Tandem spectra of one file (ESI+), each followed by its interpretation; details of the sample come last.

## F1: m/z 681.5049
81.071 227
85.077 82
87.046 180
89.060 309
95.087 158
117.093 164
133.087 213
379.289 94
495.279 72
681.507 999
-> Ion formula C41H70NaO6+; adduct and structure open. Another ion of the same compound would help confirm this. Retention time: 401 s.

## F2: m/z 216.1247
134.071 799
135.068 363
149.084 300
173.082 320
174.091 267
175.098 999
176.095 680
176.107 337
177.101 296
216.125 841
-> Tentative composition C11H14N5+. The call may need more than this one scan. Retention time: 408 s.

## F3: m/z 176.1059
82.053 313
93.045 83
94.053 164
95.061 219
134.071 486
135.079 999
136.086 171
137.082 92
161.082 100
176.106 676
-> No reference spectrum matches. No formula scored well. Fragments with one fitting formula: 137.082 C6H9N4+, 134.071 C7H8N3+. Retention time: 427 s.

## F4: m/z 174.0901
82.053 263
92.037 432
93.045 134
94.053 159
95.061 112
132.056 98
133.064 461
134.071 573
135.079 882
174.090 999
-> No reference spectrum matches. No formula scored well. Fragments with one fitting formula: 134.071 C7H8N3+, 132.056 C7H6N3+. Retention time: 398 s.

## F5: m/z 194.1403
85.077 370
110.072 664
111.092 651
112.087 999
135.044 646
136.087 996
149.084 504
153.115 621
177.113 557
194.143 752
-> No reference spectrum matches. Formula candidates: C9H16N5+ 0.62. The first would be C9H15N5 as [M+H]+. Assuming C9H16N5+: assigned ions: 136.087 C7H10N3+, 112.087 C5H10N3+, 111.092 C6H11N2+, 110.072 C5H8N3+. Precursor loses NH3 to 177.113. Retention time: 416 s.

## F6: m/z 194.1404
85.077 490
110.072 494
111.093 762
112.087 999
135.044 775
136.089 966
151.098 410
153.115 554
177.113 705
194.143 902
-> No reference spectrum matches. No formula scored well. Precursor loses NH3 to 177.113. Fragments with one fitting formula: 112.087 C5H10N3+, 85.077 C4H9N2+. Retention time: 422 s.

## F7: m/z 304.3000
91.055 501 C7H7+
92.059 26
212.237 275 C14H30N+ loss of C7H8
213.244 67
287.241 29
304.299 999 C21H38N+ (precursor)
-> [M]+ of C21H38N: Benzododecinium, CCCCCCCCCCCC[N+](C)(C)Cc1ccccc1, or an isomer much like it. This scan alone may not settle the call. Retention time: 427 s.
Structure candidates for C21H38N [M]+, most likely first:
0.90 Benzododecinium, CCCCCCCCCCCC[N+](C)(C)Cc1ccccc1
0.10 something else

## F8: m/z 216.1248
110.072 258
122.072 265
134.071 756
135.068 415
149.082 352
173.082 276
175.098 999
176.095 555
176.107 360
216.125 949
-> Tentative composition C11H14N5+. The call may need more than this one scan. Retention time: 422 s.

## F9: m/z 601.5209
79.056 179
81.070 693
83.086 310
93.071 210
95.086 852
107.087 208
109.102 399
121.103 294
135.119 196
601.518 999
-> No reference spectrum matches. No formula scored well. Fragments with one fitting formula: 109.102 C8H13+, 95.086 C7H11+, 83.086 C6H11+, 81.070 C6H9+. Retention time: 406 s.

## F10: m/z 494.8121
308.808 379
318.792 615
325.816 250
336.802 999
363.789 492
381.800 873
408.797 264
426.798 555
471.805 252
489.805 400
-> Likely inorganic or metal-containing ion. Retention time: 427 s.

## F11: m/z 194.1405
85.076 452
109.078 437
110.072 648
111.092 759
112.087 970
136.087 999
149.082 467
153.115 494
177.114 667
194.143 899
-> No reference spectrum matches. Formula candidates: C9H16N5+ 0.75. The first would be C9H15N5 as [M+H]+. Assuming C9H16N5+: fragment formulas: 149.082 C7H9N4+, 136.087 C7H10N3+, 112.087 C5H10N3+, 111.092 C6H11N2+, 110.072 C5H8N3+, 85.076 C4H9N2+. Precursor loses NH3 to 177.114, C2H7N to 149.082. Retention time: 398 s.

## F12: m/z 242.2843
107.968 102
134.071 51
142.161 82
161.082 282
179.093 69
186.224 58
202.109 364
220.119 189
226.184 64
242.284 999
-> Tentative composition C16H36N+. Retention time: 428 s.

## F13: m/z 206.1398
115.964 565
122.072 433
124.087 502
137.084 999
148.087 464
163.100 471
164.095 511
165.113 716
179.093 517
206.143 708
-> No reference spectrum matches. No formula scored well. Fragments with one fitting formula: 148.087 C8H10N3+, 124.087 C6H10N3+, 122.072 C6H8N3+. Retention time: 414 s.

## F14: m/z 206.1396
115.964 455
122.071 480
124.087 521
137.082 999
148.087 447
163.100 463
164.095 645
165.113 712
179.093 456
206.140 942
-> Tentative composition C10H16N5+. Retention time: 408 s.

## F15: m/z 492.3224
251.046 405 C12H12O4P+
252.054 79
307.109 530 C16H20O4P+ loss of C12H27N
308.113 147
334.810 62
363.172 999 C20H28O4P+ loss of C8H19N
364.175 270
419.233 431
420.238 124
475.297 194 C28H44O4P+ loss of NH3
-> [M+NH4]+ of C28H43O4P; best candidate, uncertain: bis(2,4-ditert-butylphenyl) hydrogen phosphate, CC(C)(C)c1ccc(OP(=O)(O)Oc2ccc(C(C)(C)C)cc2C(C)(C)C)c(C(C)(C)C)c1. Retention time: 401 s.
Structure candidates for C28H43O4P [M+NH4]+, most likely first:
0.63 bis(2,4-ditert-butylphenyl) hydrogen phosphate, CC(C)(C)c1ccc(OP(=O)(O)Oc2ccc(C(C)(C)C)cc2C(C)(C)C)c(C(C)(C)C)c1
0.04 bis(2,6-ditert-butylphenyl) hydrogen phosphate, CC(C)(C)c1cccc(C(C)(C)C)c1OP(=O)(O)Oc1c(C(C)(C)C)cccc1C(C)(C)C
0.03 bis(3,5-ditert-butylphenyl) hydrogen phosphate, CC(C)(C)c1cc(OP(=O)(O)Oc2cc(C(C)(C)C)cc(C(C)(C)C)c2)cc(C(C)(C)C)c1
0.30 something else

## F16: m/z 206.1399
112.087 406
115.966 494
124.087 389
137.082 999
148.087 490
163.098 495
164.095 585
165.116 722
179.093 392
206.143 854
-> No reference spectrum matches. No formula scored well. Fragments with one fitting formula: 148.087 C8H10N3+, 124.087 C6H10N3+. Retention time: 402 s.

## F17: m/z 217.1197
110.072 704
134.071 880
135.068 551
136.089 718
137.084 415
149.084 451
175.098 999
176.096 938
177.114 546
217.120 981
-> Tentative composition C10H13N6+. This scan alone may not settle the call. Retention time: 416 s.

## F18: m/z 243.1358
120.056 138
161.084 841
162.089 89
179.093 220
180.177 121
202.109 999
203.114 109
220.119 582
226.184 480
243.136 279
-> Ion formula C12H15N6+; adduct and structure open. Another ion of the same compound would help confirm this. Much of the strong signal is not assigned to this ion. Retention time: 399 s.

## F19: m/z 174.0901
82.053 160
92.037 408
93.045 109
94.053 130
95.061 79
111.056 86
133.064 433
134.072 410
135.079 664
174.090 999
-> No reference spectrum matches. No formula scored well. Fragments with one fitting formula: 134.072 C7H8N3+. Retention time: 409 s.

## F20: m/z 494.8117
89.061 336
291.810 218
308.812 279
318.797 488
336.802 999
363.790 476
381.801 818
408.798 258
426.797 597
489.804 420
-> Likely inorganic or metal-containing ion. Retention time: 403 s.

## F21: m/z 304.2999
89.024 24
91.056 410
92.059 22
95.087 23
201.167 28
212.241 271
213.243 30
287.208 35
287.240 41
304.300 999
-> Ion formula C21H38N+; adduct and structure open. This scan alone may not settle the call. Retention time: 422 s.

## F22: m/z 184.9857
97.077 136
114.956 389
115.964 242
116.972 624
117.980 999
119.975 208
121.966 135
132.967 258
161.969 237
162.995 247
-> Likely inorganic or metal-containing ion. Retention time: 407 s.

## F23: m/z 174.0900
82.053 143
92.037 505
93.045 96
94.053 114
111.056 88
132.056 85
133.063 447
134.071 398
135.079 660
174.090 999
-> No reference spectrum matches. No formula scored well. Fragments with one fitting formula: 134.071 C7H8N3+, 132.056 C7H6N3+. Retention time: 415 s.

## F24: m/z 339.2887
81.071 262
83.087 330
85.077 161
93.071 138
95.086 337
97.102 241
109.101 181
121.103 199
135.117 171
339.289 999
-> Tentative composition C21H39O3+. Possibly formed in the source. Retention time: 410 s.

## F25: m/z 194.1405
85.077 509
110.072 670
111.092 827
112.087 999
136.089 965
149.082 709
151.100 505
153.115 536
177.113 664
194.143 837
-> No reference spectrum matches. No formula scored well. Precursor loses NH3 to 177.113, C2H7N to 149.082. Fragments with one fitting formula: 111.092 C6H11N2+, 110.072 C5H8N3+. Possible markers: 110.072 (histidine immonium). Retention time: 403 s.

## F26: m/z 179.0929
95.061 243 C5H7N2+ loss of C3H4N2O
97.076 115 C5H9N2+ loss of C3H2N2O
110.072 170 C5H8N3+ loss of C3H3NO
112.087 118 C5H10N3+ loss of C3HNO
116.972 140
122.071 114 C6H8N3+ loss of C2H3NO
136.087 171 C7H10N3+ loss of HNCO
137.082 999 C6H9N4+ loss of C2H2O
138.102 186
179.093 190 C8H11N4O+ (precursor)
-> Ion C8H11N4O+, likely [M+H]+ of C8H10N4O; structure open. Retention time: 424 s.

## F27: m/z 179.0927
95.061 260 C5H7N2+ loss of C3H4N2O
97.076 107 C5H9N2+ loss of C3H2N2O
110.072 172 C5H8N3+ loss of C3H3NO
111.092 84 C6H11N2+ loss of C2N2O
112.087 111 C5H10N3+ loss of C3HNO
136.087 178 C7H10N3+ loss of HNCO
137.082 999 C6H9N4+ loss of C2H2O
138.102 162
139.098 95
179.093 221 C8H11N4O+ (precursor)
-> Ion C8H11N4O+, likely [M+H]+ of C8H10N4O; structure open. Retention time: 406 s.

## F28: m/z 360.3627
91.055 342 C7H7+
92.059 32
105.034 28
119.086 611 C9H11+
120.090 26
163.075 138
240.272 85
268.304 174
269.306 28
360.362 999 C25H46N+ (precursor)
-> Tentatively Cetalkonium, CCCCCCCCCCCCCCCC[N+](C)(C)Cc1ccccc1 or a related isomer (C25H46N, [M]+). The call may need more than this one scan. Retention time: 420 s.
Structure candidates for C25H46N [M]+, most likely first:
0.63 Cetalkonium, CCCCCCCCCCCCCCCC[N+](C)(C)Cc1ccccc1
0.37 something else

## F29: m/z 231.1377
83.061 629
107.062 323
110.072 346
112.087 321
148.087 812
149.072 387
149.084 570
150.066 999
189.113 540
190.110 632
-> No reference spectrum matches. No formula scored well. Fragments with one fitting formula: 112.087 C5H10N3+, 83.061 C4H7N2+. Retention time: 425 s.

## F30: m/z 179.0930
95.061 236 C5H7N2+ loss of C3H4N2O
97.076 94 C5H9N2+ loss of C3H2N2O
110.072 141 C5H8N3+ loss of C3H3NO
112.087 107 C5H10N3+ loss of C3HNO
122.071 97 C6H8N3+ loss of C2H3NO
136.087 141 C7H10N3+ loss of HNCO
137.082 999 C6H9N4+ loss of C2H2O
138.102 154
139.098 85
179.093 216 C8H11N4O+ (precursor)
-> Ion C8H11N4O+, likely [M+H]+ of C8H10N4O; structure open. Retention time: 400 s.

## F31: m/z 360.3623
91.055 264 C7H7+
105.035 45
119.086 625 C9H11+
120.091 63
163.075 87
240.268 87 C16H34N+ loss of C9H12
268.300 138 C18H38N+ loss of C7H8
360.362 999 C25H46N+ (precursor)
-> Tentatively Cetalkonium, CCCCCCCCCCCCCCCC[N+](C)(C)Cc1ccccc1 or a related isomer (C25H46N, [M]+). The call may need more than this one scan. Retention time: 426 s.
Structure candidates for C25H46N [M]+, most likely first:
0.66 Cetalkonium, CCCCCCCCCCCCCCCC[N+](C)(C)Cc1ccccc1
0.34 something else

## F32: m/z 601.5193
81.070 521 C6H9+
93.071 152
95.086 617 C7H11+
97.103 176
107.087 139
109.102 276 C8H13+
121.102 153
123.118 144 C9H15+
135.118 195
601.519 999 C39H69O4+ (precursor)
-> Tentative composition C39H69O4+. Retention time: 415 s.

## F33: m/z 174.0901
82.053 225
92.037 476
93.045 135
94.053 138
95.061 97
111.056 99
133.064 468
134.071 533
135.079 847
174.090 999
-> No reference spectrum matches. No formula scored well. Fragments with one fitting formula: 134.071 C7H8N3+. Retention time: 427 s.

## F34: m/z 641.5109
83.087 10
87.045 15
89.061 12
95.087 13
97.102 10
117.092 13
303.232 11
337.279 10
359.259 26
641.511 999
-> Tentative composition C39H70NaO5+. Retention time: 412 s.

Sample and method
Sample origin: Homo sapiens
Mass spectrometer: Q Exactive
Preparation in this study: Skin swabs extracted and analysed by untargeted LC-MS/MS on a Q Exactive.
Material: skin swab
Project: MS Person Group 2
Keywords: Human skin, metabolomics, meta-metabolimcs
